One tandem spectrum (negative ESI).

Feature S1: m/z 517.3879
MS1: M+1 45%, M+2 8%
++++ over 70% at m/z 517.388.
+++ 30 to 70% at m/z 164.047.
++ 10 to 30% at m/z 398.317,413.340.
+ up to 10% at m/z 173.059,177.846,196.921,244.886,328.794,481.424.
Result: Candidate ion formulas, none certain: C32H53O5-, score 0.41. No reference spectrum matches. Elutes at 3.4 min. Energy setting: 35.

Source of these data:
Organism: Homo sapiens
Instrument: Obitrap ID-X Tribrid
Time: 790 days post-mortem
Clinical group: deceased body donor
Material: tibial bone
Method: HILIC, negative ESI, metabolomics
Decomposition stage: Skeletonised
Data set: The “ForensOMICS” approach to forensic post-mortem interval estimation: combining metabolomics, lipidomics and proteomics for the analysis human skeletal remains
